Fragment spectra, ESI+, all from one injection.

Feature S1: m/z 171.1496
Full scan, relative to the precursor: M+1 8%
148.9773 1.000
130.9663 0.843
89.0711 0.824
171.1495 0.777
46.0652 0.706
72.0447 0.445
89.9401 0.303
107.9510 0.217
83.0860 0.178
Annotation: Tentative composition C9H19N2O+. Elutes at 3.7 min. Collision energy 30.

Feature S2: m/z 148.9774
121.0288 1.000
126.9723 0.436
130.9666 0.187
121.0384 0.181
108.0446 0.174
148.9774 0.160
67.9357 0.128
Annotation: Reads as iron adduct ion (FeC3H6N2Na+). The spectrum may be mixed. Elutes at 3.7 min. Collision energy 30.

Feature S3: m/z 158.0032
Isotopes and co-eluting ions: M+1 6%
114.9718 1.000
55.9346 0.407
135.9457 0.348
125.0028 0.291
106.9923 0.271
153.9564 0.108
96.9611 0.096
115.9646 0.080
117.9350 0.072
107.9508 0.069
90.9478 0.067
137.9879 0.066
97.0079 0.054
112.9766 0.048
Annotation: Reads as inorganic or metal-containing ion. Elutes at 3.7 min. Collision energy 30.

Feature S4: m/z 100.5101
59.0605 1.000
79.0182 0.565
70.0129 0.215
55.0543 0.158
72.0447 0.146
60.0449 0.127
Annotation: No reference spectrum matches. No confident formula. Elutes at 3.7 min. Collision energy 30.

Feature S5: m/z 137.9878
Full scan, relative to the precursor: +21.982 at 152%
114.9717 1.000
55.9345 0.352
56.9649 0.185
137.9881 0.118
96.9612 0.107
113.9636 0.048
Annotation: Reads as inorganic or metal-containing ion. Elutes at 3.7 min. Collision energy 30.

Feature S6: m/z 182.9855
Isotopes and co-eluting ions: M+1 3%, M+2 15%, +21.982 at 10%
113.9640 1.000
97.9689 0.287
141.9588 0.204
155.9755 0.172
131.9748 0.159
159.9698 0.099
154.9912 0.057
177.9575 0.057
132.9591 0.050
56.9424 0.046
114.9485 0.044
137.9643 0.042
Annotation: Reads as inorganic or metal-containing ion. Elutes at 3.7 min. Collision energy 30.

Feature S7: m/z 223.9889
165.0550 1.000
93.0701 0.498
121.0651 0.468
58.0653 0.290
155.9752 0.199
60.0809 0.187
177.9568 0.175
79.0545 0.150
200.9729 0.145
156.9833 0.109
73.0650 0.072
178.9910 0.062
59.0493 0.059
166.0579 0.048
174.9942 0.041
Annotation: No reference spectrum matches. No confident formula. The spectrum may be mixed. Elutes at 3.7 min. Collision energy 30.

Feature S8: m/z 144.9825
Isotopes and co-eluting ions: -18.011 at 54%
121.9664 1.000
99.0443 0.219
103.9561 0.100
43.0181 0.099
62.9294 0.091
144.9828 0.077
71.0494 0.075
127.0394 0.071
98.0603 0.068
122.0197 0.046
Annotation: Reads as inorganic or metal-containing ion. Elutes at 3.7 min. Collision energy 30.

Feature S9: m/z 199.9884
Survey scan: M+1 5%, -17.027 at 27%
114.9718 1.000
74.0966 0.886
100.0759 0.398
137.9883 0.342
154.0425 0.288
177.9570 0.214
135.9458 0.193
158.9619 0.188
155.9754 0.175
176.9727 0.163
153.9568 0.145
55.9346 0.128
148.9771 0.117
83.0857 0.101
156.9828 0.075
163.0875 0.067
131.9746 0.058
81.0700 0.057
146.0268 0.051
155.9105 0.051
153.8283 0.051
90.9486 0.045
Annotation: Reads as iron adduct ion (FeC5H8N2O3+). Elutes at 3.7 min. Collision energy 30.

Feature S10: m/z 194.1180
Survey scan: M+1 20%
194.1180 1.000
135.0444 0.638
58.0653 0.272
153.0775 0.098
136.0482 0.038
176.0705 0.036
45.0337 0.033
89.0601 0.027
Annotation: [M]+ of C11H16NO2; best candidate, uncertain: (4-carboxyphenyl)methyl-trimethylazanium, C[N+](C)(C)Cc1ccc(C(=O)O)cc1. Elutes at 3.7 min. Collision energy 30.
Peak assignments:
45.0337 C2H5O+
58.0653 C3H8N+
135.0444 C8H7O2+ loss of C3H9N
194.1180 C11H16NO2+ precursor
Ranked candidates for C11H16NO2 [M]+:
(4-carboxyphenyl)methyl-trimethylazanium, C[N+](C)(C)Cc1ccc(C(=O)O)cc1 0.55
(3-carboxyphenyl)methyl-trimethylazanium, C[N+](C)(C)Cc1cccc(C(=O)O)c1 0.06
none of these 0.39

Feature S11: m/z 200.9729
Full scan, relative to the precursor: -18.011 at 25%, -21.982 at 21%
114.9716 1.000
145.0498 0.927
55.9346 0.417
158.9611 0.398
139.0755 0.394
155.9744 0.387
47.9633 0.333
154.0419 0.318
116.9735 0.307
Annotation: Reads as iron adduct ion (FeC5H7NO4+). Elutes at 3.7 min. Collision energy 30.

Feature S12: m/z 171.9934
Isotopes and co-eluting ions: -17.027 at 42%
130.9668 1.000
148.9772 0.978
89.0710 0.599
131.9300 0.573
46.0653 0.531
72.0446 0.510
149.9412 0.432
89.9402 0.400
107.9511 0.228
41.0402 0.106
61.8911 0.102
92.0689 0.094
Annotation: Reads as inorganic or metal-containing ion. Elutes at 3.7 min. Collision energy 30.

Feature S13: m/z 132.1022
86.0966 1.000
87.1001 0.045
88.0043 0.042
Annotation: Tentatively Leucine, CC(C)CC(N)C(=O)O or a related isomer (C6H13NO2, [M+H]+). The spectrum may be mixed. Elutes at 3.7 min. Collision energy 30.
Peak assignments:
86.0966 C5H12N+ loss of CH2O2
Ranked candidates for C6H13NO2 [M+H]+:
Leucine, CC(C)CC(N)C(=O)O 0.61
Isoleucine, CCC(C)C(N)C(=O)O 0.07
none of these 0.32

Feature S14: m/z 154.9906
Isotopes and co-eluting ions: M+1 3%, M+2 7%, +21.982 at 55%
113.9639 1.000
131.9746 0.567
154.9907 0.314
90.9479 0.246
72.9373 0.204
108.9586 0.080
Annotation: Reads as inorganic or metal-containing ion. Elutes at 3.7 min. Collision energy 30.

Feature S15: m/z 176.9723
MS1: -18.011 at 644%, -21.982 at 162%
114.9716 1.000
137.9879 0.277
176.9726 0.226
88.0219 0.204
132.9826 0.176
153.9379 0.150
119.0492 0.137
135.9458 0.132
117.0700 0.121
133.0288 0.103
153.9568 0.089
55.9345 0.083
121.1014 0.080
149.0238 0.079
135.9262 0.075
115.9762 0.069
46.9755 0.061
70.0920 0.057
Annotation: Reads as inorganic or metal-containing ion. Elutes at 3.7 min. Collision energy 30.

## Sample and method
Mass spectrometer: Thermo Orbitrap Exploris 120
Sample metadata: strain: isolate GR1; method: positive ion mode; group: thermophile; treatment: thermophilic isolate inoculated, 55 C for 48 hours; material: sterilized milk culture; chromatography: Reversed phase; ACQUITY UPLC HSS T3 (150 x 2.1mm,1.8um)
Project: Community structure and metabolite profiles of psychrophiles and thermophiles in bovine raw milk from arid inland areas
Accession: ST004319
